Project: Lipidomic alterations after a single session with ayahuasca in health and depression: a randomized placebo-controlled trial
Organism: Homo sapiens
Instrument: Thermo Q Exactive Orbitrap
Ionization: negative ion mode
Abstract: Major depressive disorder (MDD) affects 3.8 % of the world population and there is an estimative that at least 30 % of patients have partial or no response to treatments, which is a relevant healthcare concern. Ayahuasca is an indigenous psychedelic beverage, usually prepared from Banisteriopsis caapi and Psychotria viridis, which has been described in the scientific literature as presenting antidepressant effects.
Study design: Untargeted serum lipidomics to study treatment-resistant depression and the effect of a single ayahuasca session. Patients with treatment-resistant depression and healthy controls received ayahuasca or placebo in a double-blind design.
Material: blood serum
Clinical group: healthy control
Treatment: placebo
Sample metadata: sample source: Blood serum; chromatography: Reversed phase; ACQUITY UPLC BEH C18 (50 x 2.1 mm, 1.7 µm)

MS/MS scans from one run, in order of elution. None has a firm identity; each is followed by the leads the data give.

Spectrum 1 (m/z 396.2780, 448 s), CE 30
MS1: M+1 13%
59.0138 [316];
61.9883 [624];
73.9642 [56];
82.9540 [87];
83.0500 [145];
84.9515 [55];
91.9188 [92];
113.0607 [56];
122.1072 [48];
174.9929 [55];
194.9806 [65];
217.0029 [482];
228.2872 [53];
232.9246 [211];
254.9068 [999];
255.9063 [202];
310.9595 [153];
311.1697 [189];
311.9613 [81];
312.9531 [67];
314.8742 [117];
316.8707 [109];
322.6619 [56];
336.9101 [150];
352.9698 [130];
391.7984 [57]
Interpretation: Small ions: 113.0607 C6H9O2-, 83.0500 C5H7O-, 59.0138 C2H3O2-. Formula: undetermined. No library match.

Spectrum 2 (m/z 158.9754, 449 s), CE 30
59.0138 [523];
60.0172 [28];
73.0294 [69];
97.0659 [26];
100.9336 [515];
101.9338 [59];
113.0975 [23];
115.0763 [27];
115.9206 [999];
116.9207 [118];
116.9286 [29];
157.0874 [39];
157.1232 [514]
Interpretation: Reads as inorganic or metal-containing ion. Confidence 0.80.

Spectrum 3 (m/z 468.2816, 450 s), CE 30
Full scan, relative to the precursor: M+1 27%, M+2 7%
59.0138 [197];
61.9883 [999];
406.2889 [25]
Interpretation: Small ions: 59.0138 C2H3O2-. Tentative formulas, best first: C21H42NO10-, score 0.85. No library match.

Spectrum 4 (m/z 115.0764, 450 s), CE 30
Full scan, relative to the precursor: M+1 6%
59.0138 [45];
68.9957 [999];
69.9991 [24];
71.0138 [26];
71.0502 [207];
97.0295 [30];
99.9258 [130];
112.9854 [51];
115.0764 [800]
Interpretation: Ion C6H11O2-, likely [M-H]- of C6H12O2; structure open. Much of the strong signal is not assigned to this ion.

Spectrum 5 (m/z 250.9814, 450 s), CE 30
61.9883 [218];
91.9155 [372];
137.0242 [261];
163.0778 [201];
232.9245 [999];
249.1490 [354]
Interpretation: Reads as inorganic or metal-containing ion. Confidence 0.80.

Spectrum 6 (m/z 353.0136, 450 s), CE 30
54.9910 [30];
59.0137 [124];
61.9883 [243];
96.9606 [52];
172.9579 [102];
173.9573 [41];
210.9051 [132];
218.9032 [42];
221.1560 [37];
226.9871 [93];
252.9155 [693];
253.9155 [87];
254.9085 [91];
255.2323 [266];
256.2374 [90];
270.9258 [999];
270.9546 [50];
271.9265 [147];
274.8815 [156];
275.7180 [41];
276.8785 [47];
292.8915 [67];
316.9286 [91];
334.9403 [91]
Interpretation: Reads as inorganic or metal-containing ion. Confidence 0.80.

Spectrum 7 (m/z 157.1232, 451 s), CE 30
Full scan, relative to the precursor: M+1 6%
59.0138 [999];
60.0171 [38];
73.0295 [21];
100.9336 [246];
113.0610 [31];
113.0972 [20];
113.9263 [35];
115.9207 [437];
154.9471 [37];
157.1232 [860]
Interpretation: Ion C9H17O2-, likely [M-H]- of C9H18O2; structure open. Confidence 0.74.
Assigned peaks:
157.1232: C9H17O2- precursor
59.0138: C2H3O2- (C7H14 lost)

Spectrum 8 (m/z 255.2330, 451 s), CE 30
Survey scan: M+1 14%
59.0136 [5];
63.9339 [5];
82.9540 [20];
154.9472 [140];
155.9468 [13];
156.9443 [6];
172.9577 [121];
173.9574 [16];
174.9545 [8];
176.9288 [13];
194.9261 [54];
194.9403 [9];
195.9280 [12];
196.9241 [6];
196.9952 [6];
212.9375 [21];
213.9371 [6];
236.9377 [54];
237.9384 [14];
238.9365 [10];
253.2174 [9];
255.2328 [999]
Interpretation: Composition C16H31O2-; not identified further.

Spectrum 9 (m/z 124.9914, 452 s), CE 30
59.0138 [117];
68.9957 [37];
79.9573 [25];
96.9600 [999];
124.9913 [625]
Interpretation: Likely Ethyl sulfate, CCOS(=O)(=O)O (C2H6O4S, [M-H]-). Class: Organic sulfuric acids and derivatives. Confidence 0.88.
Assigned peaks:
124.9913: C2H5O4S- precursor
96.9600: HO4S- hydrogen sulfate
59.0138: C2H3O2- (H2O2S lost)
Chance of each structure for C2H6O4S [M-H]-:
Ethyl sulfate, CCOS(=O)(=O)O, p=0.88
something else, p=0.12

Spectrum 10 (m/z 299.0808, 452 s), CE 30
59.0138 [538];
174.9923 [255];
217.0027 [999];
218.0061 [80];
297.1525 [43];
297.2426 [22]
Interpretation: Tentative formulas, best first: C10H19O8S-, score 0.88. Under C10H19O8S-: main product ions: 217.0027 C4H9O8S-, 174.9923 C2H7O7S-, 59.0138 C2H3O2-. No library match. The spectrum may be mixed.

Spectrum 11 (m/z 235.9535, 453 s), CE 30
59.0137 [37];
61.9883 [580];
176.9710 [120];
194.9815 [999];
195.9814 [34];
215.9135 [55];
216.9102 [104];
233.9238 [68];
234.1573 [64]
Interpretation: Reads as inorganic or metal-containing ion. Confidence 0.80.

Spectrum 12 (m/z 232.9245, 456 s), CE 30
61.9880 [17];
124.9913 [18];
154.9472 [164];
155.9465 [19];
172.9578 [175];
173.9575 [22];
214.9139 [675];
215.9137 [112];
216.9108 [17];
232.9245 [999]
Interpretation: Reads as inorganic or metal-containing ion. Confidence 0.80.

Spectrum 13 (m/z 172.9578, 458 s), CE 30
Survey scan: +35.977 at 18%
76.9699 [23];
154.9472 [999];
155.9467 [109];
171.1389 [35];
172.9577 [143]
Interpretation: Mass differences fit H2O to 154.9472. Tentative formulas, best first: C5H2ClN2OS-, score 0.43. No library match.

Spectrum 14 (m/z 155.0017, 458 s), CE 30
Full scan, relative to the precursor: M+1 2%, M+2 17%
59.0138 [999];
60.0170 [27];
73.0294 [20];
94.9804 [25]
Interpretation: Small ions: 59.0138 C2H3O2-. Tentative formulas, best first: C3H7O5S-, score 0.76; C5H4N2O2P-, score 0.09. Top candidate: [M-H]- of C3H8O5S. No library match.

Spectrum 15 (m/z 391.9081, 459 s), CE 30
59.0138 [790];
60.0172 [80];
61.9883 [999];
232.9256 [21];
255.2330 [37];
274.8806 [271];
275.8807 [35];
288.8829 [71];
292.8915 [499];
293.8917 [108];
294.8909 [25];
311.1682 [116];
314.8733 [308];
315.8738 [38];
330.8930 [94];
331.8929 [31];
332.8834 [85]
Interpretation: Reads as inorganic or metal-containing ion. Confidence 0.80.

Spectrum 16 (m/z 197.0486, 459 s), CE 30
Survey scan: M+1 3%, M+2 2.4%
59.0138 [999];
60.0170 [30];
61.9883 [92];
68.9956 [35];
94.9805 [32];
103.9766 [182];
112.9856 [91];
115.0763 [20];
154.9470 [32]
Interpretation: Small ions: 59.0138 C2H3O2-. Tentative formulas, best first: C6H13O5S-, score 0.66. Top candidate: [M-H]- of C6H14O5S. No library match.

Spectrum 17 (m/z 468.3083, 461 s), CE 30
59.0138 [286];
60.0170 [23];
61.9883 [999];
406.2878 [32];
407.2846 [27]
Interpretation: Small ions: 59.0138 C2H3O2-. Tentative formulas, best first: C24H42N3O6-, score 0.60; C22H47NO7P-, score 0.13. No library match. The spectrum may be mixed.

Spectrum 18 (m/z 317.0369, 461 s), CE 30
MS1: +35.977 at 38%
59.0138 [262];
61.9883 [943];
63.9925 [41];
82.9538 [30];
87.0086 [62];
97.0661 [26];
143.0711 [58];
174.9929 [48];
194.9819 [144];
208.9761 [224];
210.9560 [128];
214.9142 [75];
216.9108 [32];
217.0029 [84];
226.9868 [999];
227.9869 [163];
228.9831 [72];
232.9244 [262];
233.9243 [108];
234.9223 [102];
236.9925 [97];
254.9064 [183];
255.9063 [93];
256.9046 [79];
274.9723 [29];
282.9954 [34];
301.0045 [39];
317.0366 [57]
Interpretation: Reads as inorganic or metal-containing ion. Confidence 0.80.

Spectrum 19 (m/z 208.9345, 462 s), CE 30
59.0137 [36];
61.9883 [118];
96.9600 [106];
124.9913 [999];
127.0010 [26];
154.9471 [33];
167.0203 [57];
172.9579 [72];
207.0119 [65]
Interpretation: Tentative formulas, best first: C5H3Cl2N2OS-, score 0.22. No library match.
